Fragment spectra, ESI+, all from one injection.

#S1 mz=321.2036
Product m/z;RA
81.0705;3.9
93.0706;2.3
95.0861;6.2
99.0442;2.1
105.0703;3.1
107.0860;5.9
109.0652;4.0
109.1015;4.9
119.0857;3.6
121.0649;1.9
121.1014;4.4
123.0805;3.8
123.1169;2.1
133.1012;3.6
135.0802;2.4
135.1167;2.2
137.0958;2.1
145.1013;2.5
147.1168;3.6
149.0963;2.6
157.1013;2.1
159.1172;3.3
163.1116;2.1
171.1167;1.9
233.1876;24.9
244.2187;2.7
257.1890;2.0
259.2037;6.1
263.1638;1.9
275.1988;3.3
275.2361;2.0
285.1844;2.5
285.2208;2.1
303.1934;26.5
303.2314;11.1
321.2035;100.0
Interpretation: Best ion formula, uncertain: C17H30NaO4+. (p = 0.57). Elutes at 562 s.
Peak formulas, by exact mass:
- 81.0705 C6H9+
- 93.0706 C7H9+
- 95.0861 C7H11+
- 99.0442 C5H7O2+
- 105.0703 C8H9+
- 107.0860 C8H11+
- 109.0652 C7H9O+
- 109.1015 C8H13+
- 119.0857 C9H11+
- 121.0649 C8H9O+
- 121.1014 C9H13+
- 123.0805 C8H11O+
- 123.1169 C9H15+
- 133.1012 C10H13+
- 135.0802 C9H11O+
- 135.1167 C10H15+
- 137.0958 C9H13O+
- 145.1013 C11H13+
- 147.1168 C11H15+
- 149.0963 C10H13O+
- 157.1013 C12H13+
- 159.1172 C12H15+
- 163.1116 C11H15O+
- 171.1167 C13H15+
- 233.1876 C14H26NaO+ (loss of C3H4O3)
- 257.1890 C16H26NaO+ (loss of CH2O2 + H2O)
- 259.2037 C16H28NaO+ (loss of CH2O3)
- 275.1988 C16H28NaO2+ (loss of CH2O2)
- 303.1934 C17H28NaO3+ (loss of H2O)
- 321.2035 C17H30NaO4+ (precursor)

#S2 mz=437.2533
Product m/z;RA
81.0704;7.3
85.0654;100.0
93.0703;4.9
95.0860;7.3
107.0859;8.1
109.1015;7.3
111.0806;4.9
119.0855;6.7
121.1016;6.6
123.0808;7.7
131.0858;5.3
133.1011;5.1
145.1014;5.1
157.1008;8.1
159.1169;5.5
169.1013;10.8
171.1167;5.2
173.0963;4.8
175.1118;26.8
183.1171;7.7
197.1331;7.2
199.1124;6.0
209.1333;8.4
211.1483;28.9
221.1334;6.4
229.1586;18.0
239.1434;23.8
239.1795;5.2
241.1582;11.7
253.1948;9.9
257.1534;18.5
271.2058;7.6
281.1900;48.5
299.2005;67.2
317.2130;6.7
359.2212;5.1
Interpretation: Likely formula C24H36O7 ([M+H]+, ion C24H37O7+). Likely class: Prenol lipids. (p = 0.77). Elutes at 584 s.
Peak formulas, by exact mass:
- 81.0704 C6H9+
- 85.0654 C5H9O+
- 93.0703 C7H9+
- 95.0860 C7H11+
- 107.0859 C8H11+
- 109.1015 C8H13+
- 111.0806 C7H11O+
- 119.0855 C9H11+
- 121.1016 C9H13+
- 123.0808 C8H11O+
- 131.0858 C10H11+
- 133.1011 C10H13+
- 145.1014 C11H13+
- 157.1008 C12H13+
- 159.1169 C12H15+
- 169.1013 C13H13+
- 171.1167 C13H15+
- 173.0963 C12H13O+
- 175.1118 C12H15O+
- 183.1171 C14H15+
- 197.1331 C15H17+
- 199.1124 C14H15O+
- 209.1333 C16H17+
- 211.1483 C16H19+
- 221.1334 C17H17+
- 229.1586 C16H21O+
- 239.1434 C17H19O+
- 239.1795 C18H23+
- 241.1582 C17H21O+
- 253.1948 C19H25+
- 257.1534 C17H21O2+
- 271.2058 C19H27O+
- 299.2005 C20H27O2+

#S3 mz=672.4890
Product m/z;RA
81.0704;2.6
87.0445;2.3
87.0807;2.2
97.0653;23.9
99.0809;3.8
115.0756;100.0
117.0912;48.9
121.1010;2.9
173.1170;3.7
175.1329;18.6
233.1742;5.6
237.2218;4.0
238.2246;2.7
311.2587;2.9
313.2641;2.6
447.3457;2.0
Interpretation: Likely formula C33H66O12 ([M+NH4]+, ion C33H70NO12+). (p = 0.85). Elutes at 585 s.
Structure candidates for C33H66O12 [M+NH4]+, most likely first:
- CC(O)COC(C)COC(C)COC(C)COC(C)COC(C)COC(C)COC(C)COC(C)COC(C)COCC1CO1 (in silico), p=13%
- something else, p=87%
Peak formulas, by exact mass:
- 97.0653 C6H9O+
- 115.0756 C6H11O2+
- 117.0912 C6H13O2+
- 175.1329 C9H19O3+
- 233.1742 C12H25O4+

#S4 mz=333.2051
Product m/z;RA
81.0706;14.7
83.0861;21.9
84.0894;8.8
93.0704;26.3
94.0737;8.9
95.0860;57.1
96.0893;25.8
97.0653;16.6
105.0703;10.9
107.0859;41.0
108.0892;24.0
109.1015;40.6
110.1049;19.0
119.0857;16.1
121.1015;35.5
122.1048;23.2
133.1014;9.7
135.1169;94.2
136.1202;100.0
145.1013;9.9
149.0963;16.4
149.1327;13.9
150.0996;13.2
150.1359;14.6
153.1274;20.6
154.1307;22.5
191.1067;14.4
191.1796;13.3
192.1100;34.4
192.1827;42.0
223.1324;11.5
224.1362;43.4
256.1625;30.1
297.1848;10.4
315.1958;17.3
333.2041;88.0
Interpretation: Mass differences fit H2O to 315.1958, 2 H2O to 297.1848. Low-mass fragments fit 153.1274 C10H17O+, 149.1327 C11H17+, 149.0963 C10H13O+, 145.1013 C11H13+, 135.1169 C10H15+, 133.1014 C10H13+, 121.1015 C9H13+, 119.0857 C9H11+, 109.1015 C8H13+, 107.0859 C8H11+, 105.0703 C8H9+, 97.0653 C6H9O+, 95.0860 C7H11+, 93.0704 C7H9+, 83.0861 C6H11+. No formula scored well. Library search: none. Elutes at 575 s.

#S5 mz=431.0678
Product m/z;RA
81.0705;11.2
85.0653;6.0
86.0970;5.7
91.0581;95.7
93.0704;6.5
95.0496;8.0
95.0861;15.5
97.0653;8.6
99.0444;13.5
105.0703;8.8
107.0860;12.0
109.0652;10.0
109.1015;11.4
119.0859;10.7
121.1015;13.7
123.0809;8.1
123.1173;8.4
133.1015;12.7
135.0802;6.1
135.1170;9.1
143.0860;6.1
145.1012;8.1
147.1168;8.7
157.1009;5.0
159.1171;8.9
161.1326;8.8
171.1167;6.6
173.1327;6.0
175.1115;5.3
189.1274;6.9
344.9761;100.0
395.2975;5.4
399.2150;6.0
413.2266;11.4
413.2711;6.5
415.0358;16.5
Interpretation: Low-mass fragments fit 173.1327 C13H17+, 171.1167 C13H15+, 161.1326 C12H17+, 159.1171 C12H15+, 147.1168 C11H15+, 145.1012 C11H13+, 143.0860 C11H11+, 135.1170 C10H15+, 135.0802 C9H11O+, 133.1015 C10H13+, 123.1173 C9H15+, 123.0809 C8H11O+, 121.1015 C9H13+, 119.0859 C9H11+, 109.1015 C8H13+, 109.0652 C7H9O+, 107.0860 C8H11+, 105.0703 C8H9+, 99.0444 C5H7O2+, 97.0653 C6H9O+, 95.0861 C7H11+, 95.0496 C6H7O+, 93.0704 C7H9+, 86.0970 C5H12N+, 85.0653 C5H9O+, 81.0705 C6H9+. No formula scored well. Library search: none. Elutes at 579 s.

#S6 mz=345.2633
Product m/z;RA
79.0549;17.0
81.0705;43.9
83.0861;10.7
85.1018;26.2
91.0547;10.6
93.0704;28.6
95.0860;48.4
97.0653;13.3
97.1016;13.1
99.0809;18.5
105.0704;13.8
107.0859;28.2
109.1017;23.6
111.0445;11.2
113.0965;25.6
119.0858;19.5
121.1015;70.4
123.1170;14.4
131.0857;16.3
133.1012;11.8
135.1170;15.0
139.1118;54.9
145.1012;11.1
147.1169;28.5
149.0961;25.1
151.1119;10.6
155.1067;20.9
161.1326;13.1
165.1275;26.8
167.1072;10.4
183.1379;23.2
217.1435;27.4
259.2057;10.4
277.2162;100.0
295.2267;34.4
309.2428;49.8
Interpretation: A weak lead: FA 18:1;O3 methyl ester, C19H36O5, [M+H]+. (p = 0.53). Elutes at 575 s.
Peak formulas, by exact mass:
- 79.0549 C6H7+
- 81.0705 C6H9+
- 83.0861 C6H11+
- 85.1018 C6H13+
- 91.0547 C7H7+
- 93.0704 C7H9+
- 95.0860 C7H11+
- 97.0653 C6H9O+
- 97.1016 C7H13+
- 99.0809 C6H11O+
- 105.0704 C8H9+
- 107.0859 C8H11+
- 109.1017 C8H13+
- 111.0445 C6H7O2+
- 113.0965 C7H13O+
- 119.0858 C9H11+
- 121.1015 C9H13+
- 123.1170 C9H15+
- 131.0857 C10H11+
- 133.1012 C10H13+
- 135.1170 C10H15+
- 139.1118 C9H15O+
- 145.1012 C11H13+
- 147.1169 C11H15+
- 149.0961 C10H13O+
- 151.1119 C10H15O+
- 155.1067 C9H15O2+
- 161.1326 C12H17+
- 165.1275 C11H17O+
- 167.1072 C10H15O2+
- 183.1379 C11H19O2+
- 217.1435 C11H21O4+
- 259.2057 C18H27O+ (loss of CH10O4)
- 277.2162 C18H29O2+ (loss of CH8O3)
- 295.2267 C18H31O3+ (loss of CH6O2)
- 309.2428 C19H33O3+ (loss of 2 H2O)

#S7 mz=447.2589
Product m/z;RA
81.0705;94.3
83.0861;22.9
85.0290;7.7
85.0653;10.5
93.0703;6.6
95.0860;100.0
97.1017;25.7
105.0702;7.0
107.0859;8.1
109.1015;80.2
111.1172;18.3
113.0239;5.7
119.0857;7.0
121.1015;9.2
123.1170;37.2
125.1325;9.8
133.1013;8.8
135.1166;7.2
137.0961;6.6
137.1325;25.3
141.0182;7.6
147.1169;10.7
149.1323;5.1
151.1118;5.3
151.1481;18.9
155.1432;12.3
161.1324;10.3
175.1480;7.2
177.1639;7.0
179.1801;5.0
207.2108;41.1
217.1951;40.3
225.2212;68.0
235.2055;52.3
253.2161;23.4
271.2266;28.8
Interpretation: Best ion formula, uncertain: C22H39O9+. (p = 0.86). Elutes at 559 s.
Peak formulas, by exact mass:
- 81.0705 C6H9+
- 83.0861 C6H11+
- 85.0290 C4H5O2+
- 85.0653 C5H9O+
- 93.0703 C7H9+
- 95.0860 C7H11+
- 97.1017 C7H13+
- 105.0702 C8H9+
- 107.0859 C8H11+
- 109.1015 C8H13+
- 111.1172 C8H15+
- 113.0239 C5H5O3+
- 119.0857 C9H11+
- 121.1015 C9H13+
- 123.1170 C9H15+
- 125.1325 C9H17+
- 133.1013 C10H13+
- 135.1166 C10H15+
- 137.0961 C9H13O+
- 137.1325 C10H17+
- 141.0182 C6H5O4+
- 147.1169 C11H15+
- 149.1323 C11H17+
- 151.1118 C10H15O+
- 151.1481 C11H19+
- 155.1432 C10H19O+
- 161.1324 C12H17+
- 175.1480 C13H19+
- 177.1639 C13H21+
- 179.1801 C13H23+
- 207.2108 C15H27+
- 217.1951 C16H25+
- 225.2212 C15H29O+
- 235.2055 C16H27O+
- 253.2161 C16H29O2+
- 271.2266 C16H31O3+

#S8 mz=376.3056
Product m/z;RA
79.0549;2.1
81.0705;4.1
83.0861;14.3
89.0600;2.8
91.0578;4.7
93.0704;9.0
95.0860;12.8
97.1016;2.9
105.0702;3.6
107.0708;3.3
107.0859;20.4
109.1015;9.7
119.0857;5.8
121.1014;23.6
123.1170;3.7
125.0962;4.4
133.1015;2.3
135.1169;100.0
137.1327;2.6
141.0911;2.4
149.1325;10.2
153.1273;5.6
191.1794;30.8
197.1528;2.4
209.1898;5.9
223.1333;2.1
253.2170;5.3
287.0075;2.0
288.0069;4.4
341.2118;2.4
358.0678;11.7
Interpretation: Likely formula C20H38O5 ([M+NH4]+, ion C20H42NO5+). (p = 0.86). Elutes at 584 s.
Peak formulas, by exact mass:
- 81.0705 C6H9+
- 83.0861 C6H11+
- 93.0704 C7H9+
- 95.0860 C7H11+
- 107.0859 C8H11+
- 109.1015 C8H13+
- 119.0857 C9H11+
- 121.1014 C9H13+
- 125.0962 C8H13O+
- 135.1169 C10H15+
- 149.1325 C11H17+
- 153.1273 C10H17O+
- 191.1794 C14H23+

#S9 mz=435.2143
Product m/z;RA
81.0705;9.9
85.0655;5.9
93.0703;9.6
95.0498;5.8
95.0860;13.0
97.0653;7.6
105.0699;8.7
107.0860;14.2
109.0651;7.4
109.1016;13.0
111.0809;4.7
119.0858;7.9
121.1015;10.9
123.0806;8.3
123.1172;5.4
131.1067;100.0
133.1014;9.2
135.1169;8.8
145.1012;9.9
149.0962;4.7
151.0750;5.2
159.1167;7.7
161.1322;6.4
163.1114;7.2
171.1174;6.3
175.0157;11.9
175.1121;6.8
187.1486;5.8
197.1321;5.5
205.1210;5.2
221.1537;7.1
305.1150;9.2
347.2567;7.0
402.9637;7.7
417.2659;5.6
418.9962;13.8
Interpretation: Low-mass fragments fit 171.1174 C13H15+, 159.1167 C12H15+, 145.1012 C11H13+, 135.1169 C10H15+, 133.1014 C10H13+, 131.1067 C7H15O2+, 123.1172 C9H15+, 123.0806 C8H11O+, 121.1015 C9H13+, 119.0858 C9H11+, 109.1016 C8H13+, 109.0651 C7H9O+, 107.0860 C8H11+, 105.0699 C8H9+, 97.0653 C6H9O+, 95.0860 C7H11+, 95.0498 C6H7O+, 93.0703 C7H9+. Tentative formulas, best first: C20H36O8P+, score 0.22. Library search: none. Elutes at 569 s.

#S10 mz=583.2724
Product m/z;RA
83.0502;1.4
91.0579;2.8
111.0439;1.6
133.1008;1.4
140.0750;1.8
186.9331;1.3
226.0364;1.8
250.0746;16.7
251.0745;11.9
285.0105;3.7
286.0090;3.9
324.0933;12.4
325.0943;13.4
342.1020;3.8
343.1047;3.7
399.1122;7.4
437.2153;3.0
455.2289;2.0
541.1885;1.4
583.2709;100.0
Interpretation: Ion formula C27H44NaO12+; adduct and structure open. Another ion of the same compound would help confirm this. Elutes at 557 s.

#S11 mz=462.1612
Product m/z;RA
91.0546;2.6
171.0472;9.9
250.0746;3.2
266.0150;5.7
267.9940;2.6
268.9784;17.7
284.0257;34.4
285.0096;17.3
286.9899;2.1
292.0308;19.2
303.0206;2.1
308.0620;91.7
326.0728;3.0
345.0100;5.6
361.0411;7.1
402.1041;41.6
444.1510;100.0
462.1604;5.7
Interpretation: Mass differences fit H2O to 444.1510. Tentative formulas, best first: C19H28NO12+, score 0.89. Under C19H28NO12+: main product ions: 444.1510 C19H26NO11+, 402.1041 C16H20NO11+, 361.0411 C13H13O12+, 308.0620 C10H14NO10+, 292.0308 C9H10NO10+, 285.0096 C7H9O12+, 284.0257 C7H10NO11+, 268.9784 C6H5O12+, 266.0150 C7H8NO10+. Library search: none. Elutes at 576 s.

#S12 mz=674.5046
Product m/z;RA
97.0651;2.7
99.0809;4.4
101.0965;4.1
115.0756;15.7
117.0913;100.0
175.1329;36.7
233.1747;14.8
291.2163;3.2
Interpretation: [M+NH4]+ of C33H68O12, probably PPG (11), CC(O)COC(C)COC(C)COC(C)COC(C)COC(C)COC(C)COC(C)COC(C)COC(C)COC(C)CO. Likely class: Organooxygen compounds. (p = 0.71). Elutes at 573 s.
Structure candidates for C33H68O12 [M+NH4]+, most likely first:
- PPG (11), CC(O)COC(C)COC(C)COC(C)COC(C)COC(C)COC(C)COC(C)COC(C)COC(C)COC(C)CO, p=71%
- something else, p=29%
Peak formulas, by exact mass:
- 99.0809 C6H11O+
- 101.0965 C6H13O+
- 115.0756 C6H11O2+
- 117.0913 C6H13O2+
- 175.1329 C9H19O3+
- 233.1747 C12H25O4+

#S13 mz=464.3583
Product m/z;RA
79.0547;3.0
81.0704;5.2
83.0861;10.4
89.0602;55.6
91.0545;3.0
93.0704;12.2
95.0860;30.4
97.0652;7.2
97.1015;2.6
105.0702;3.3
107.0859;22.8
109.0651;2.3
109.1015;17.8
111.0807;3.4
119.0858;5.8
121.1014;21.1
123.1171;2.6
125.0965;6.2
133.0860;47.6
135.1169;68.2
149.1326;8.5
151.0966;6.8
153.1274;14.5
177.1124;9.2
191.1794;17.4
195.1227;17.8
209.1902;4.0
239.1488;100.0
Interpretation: Likely formula C24H46O7 ([M+NH4]+, ion C24H50NO7+). A better scan would help confirm this. (p = 0.80). Elutes at 584 s.
Peak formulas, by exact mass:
- 81.0704 C6H9+
- 83.0861 C6H11+
- 93.0704 C7H9+
- 95.0860 C7H11+
- 97.0652 C6H9O+
- 107.0859 C8H11+
- 109.1015 C8H13+
- 119.0858 C9H11+
- 121.1014 C9H13+
- 125.0965 C8H13O+
- 135.1169 C10H15+
- 149.1326 C11H17+
- 151.0966 C6H15O4+
- 153.1274 C10H17O+
- 191.1794 C14H23+
- 195.1227 C8H19O5+
- 239.1488 C10H23O6+

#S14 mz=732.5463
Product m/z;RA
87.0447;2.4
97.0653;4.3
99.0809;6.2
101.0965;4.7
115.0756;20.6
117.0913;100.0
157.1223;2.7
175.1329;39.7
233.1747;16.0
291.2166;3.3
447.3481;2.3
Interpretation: [M+NH4]+ of C36H74O13, probably PPG (12), CC(O)COC(C)COC(C)COC(C)COC(C)COC(C)COC(C)COC(C)COC(C)COC(C)COC(C)COC(C)CO. Likely class: Organooxygen compounds. (p = 0.89). Elutes at 592 s.
Structure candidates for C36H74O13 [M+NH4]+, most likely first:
- PPG (12), CC(O)COC(C)COC(C)COC(C)COC(C)COC(C)COC(C)COC(C)COC(C)COC(C)COC(C)COC(C)CO, p=89%
- something else, p=11%
Peak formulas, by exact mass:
- 97.0653 C6H9O+
- 99.0809 C6H11O+
- 101.0965 C6H13O+
- 115.0756 C6H11O2+
- 117.0913 C6H13O2+
- 175.1329 C9H19O3+
- 233.1747 C12H25O4+

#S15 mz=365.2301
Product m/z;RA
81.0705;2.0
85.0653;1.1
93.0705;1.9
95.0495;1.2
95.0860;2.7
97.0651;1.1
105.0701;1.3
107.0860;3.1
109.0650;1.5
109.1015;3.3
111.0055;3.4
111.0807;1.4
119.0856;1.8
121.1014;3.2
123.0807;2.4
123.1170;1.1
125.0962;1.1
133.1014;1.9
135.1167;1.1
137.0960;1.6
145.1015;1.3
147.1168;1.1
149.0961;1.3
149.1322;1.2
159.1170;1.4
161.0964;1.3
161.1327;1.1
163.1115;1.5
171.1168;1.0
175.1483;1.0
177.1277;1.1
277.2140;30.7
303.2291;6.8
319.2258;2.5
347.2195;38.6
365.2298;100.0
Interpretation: Best ion formula, uncertain: C19H34NaO5+. (p = 0.54). Elutes at 576 s.
Structure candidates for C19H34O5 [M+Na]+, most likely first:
- CCC1OC(=O)CC(O)C(C)C(O)C(C)CCC(=O)C(C)CC1C, p=18%
- CC1CCCC(O)CCCOC(=O)CC(O)C(C)(C)C(=O)C(C)C1, p=8%
- CC1CCCOC(=O)CC(O)C(C)C(=O)C(C)C(O)C(C)CCC1, p=3%
- something else, p=71%
Peak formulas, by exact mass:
- 81.0705 C6H9+
- 93.0705 C7H9+
- 95.0860 C7H11+
- 107.0860 C8H11+
- 109.1015 C8H13+
- 111.0055 C3H4NaO3+
- 119.0856 C9H11+
- 121.1014 C9H13+
- 123.0807 C8H11O+
- 133.1014 C10H13+
- 137.0960 C9H13O+
- 163.1115 C11H15O+
- 277.2140 C16H30NaO2+ (loss of C3H4O3)
- 303.2291 C18H32NaO2+ (loss of CH2O3)
- 319.2258 C18H32NaO3+ (loss of CH2O2)
- 347.2195 C19H32NaO4+ (loss of H2O)
- 365.2298 C19H34NaO5+ (precursor)

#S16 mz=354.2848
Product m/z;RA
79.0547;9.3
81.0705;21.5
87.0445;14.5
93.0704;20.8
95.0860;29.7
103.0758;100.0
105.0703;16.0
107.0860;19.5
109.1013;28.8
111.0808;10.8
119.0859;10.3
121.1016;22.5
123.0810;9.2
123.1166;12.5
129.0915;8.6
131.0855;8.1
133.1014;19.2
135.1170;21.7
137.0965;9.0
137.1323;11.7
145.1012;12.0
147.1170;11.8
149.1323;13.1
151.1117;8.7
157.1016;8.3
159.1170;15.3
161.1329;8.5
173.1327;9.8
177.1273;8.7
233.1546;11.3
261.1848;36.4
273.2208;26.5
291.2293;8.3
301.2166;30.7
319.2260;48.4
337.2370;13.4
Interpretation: Likely formula C17H36O6 ([M+NH4]+, ion C17H40NO6+). A better scan would help confirm this. (p = 0.83). Elutes at 591 s.
Structure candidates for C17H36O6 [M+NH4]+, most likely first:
- CCCCOCCOCCOCOCCOCCOCCCC, p=39%
- CC(C)COCCOCCOCOCCOCCOCC(C)C, p=10%
- something else, p=51%
Peak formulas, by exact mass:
- 79.0547 C6H7+
- 81.0705 C6H9+
- 87.0445 C4H7O2+
- 93.0704 C7H9+
- 95.0860 C7H11+
- 103.0758 C5H11O2+
- 105.0703 C8H9+
- 107.0860 C8H11+
- 109.1013 C8H13+
- 111.0808 C7H11O+
- 119.0859 C9H11+
- 121.1016 C9H13+
- 123.0810 C8H11O+
- 123.1166 C9H15+
- 129.0915 C7H13O2+
- 131.0855 C10H11+
- 133.1014 C10H13+
- 135.1170 C10H15+
- 137.0965 C9H13O+
- 137.1323 C10H17+
- 145.1012 C11H13+
- 147.1170 C11H15+
- 149.1323 C11H17+
- 151.1117 C10H15O+
- 157.1016 C12H13+
- 159.1170 C12H15+
- 161.1329 C12H17+
- 173.1327 C13H17+
- 177.1273 C12H17O+

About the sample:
Source given for the study: environmental samples
Instrument: Q Exactive
Preparation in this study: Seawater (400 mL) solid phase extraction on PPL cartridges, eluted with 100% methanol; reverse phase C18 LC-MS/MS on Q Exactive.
Setting: nearshore
Extract: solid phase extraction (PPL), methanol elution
Material: seawater dissolved organic matter
Method: C18 reverse phase, Q Exactive
Depth (m): 15
Dataset: DOM samples from Aruba 2019
Tags: dissolved organic matter
Repository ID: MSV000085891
